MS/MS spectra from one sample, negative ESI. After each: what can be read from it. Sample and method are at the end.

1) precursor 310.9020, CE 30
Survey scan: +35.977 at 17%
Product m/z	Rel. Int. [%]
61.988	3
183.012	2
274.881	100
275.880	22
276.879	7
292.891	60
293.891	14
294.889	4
Reads as inorganic or metal-containing ion. tR 173 s.

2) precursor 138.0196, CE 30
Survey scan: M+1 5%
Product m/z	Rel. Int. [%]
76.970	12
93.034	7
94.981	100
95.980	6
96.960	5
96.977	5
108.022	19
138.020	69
Composition C6H4NO3-; not identified further. Much of the strong signal is not assigned to this ion. tR 174 s.

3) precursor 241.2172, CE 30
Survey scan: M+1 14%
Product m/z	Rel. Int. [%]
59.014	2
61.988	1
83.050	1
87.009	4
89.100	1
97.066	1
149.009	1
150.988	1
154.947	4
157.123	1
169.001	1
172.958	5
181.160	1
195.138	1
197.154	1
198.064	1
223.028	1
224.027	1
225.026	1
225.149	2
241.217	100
Ion formula probably C15H29O2-. tR 174 s.

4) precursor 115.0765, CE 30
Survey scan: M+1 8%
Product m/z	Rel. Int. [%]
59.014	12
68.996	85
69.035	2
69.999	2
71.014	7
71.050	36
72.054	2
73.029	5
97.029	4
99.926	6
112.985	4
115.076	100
C6H11O2-; most likely C6H12O2 as [M-H]-. No structure assigned. tR 176 s.

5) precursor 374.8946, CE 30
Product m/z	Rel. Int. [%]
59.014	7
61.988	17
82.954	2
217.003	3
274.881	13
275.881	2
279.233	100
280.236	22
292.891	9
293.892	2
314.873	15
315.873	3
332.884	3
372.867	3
Reads as inorganic or metal-containing ion. A better scan would help confirm this. The spectrum may be mixed. tR 176 s.

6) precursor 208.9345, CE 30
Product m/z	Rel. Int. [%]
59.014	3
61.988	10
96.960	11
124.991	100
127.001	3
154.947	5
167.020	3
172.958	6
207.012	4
Formula candidates: C5H3Cl2N2OS-, score 0.24. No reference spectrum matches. tR 177 s.

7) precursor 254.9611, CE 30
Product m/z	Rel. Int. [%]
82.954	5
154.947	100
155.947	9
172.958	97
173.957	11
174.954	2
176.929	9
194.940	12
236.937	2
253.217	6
Reads as inorganic or metal-containing ion. The spectrum may be mixed. tR 177 s.

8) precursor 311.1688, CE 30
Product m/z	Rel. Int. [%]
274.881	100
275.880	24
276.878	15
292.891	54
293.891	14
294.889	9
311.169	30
C17H27O3S-; most likely C17H28O3S as [M-H]-. No structure assigned. Much of the strong signal is not assigned to this ion. The spectrum may be mixed. tR 177 s.

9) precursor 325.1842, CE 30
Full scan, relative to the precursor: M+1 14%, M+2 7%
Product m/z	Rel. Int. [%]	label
56.920	1
59.014	4	C2H3O2-
61.988	2
87.950	1
154.947	4
183.012	8	C8H7O3S- (loss of C10H22)
184.020	1	C8H8O3S-•
212.932	1
241.219	2
244.998	2
325.184	100	C18H29O3S- precursor
Composition C18H29O3S-; not identified further. Likely class: Benzene and substituted derivatives. A better scan would help confirm this. tR 178 s.

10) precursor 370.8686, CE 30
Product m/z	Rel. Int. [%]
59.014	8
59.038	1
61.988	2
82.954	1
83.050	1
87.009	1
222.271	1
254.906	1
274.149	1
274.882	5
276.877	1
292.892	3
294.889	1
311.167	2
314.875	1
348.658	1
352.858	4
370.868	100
Probably not a sample metabolite as such: salt cluster ion, C2H4N2O10Cl2Na2K-. A better scan would help confirm this. tR 179 s.

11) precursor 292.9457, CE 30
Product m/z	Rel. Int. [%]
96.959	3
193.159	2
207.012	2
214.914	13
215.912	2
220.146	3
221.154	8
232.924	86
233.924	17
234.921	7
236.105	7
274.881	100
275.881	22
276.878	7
Reads as inorganic or metal-containing ion. The spectrum may be mixed. tR 180 s.

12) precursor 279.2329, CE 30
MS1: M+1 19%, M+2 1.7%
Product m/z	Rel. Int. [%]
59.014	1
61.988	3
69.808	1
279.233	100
Composition C18H31O2-; not identified further. A better scan would help confirm this. tR 181 s.

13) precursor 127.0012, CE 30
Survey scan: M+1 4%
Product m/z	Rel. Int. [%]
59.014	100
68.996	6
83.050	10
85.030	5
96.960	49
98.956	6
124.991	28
Low-mass fragments fit 59.014 C2H3O2-. No confident formula. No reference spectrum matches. tR 181 s.

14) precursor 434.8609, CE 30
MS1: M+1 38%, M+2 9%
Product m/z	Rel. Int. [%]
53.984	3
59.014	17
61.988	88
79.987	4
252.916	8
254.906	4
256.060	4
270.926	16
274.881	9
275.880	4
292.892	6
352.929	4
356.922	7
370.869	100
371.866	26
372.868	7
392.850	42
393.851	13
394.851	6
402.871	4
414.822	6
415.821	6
Reads as inorganic or metal-containing ion. tR 182 s.

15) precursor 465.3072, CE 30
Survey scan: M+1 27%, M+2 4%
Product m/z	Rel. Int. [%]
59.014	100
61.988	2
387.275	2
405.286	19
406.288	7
Mass differences fit C2H4O2 to 405.286. Formula candidates: C23H45O9-, score 0.89. If C23H45O9-: peaks explained: 405.286 C21H41O7-, 59.014 C2H3O2-. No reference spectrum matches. tR 184 s.

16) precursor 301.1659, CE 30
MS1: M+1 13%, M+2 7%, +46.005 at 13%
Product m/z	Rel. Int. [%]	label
59.014	52	C2H3O2-
60.017	4
61.988	5
82.954	1
84.951	1
87.008	2
161.064	1
174.993	10
175.996	3
200.947	1
214.914	2
217.003	39
217.072	35	C9H13O6- (loss of C6H12)
218.006	14
218.073	6
219.006	4
219.978	1
220.996	4
232.925	5
233.923	1
254.906	3
285.134	17	C14H21O6- (loss of CH4)
286.136	3
299.259	10
301.166	100	C15H25O6- precursor
Ion formula probably C15H25O6-. The call may need more than this one scan. tR 185 s.

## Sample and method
Sample origin: Homo sapiens
Mass spectrometer: Thermo Q Exactive Orbitrap
Study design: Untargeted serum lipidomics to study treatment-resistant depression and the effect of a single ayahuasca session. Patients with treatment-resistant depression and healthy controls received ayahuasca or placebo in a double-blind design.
Treatment: ayahuasca
Clinical group: healthy control
Material: blood serum
This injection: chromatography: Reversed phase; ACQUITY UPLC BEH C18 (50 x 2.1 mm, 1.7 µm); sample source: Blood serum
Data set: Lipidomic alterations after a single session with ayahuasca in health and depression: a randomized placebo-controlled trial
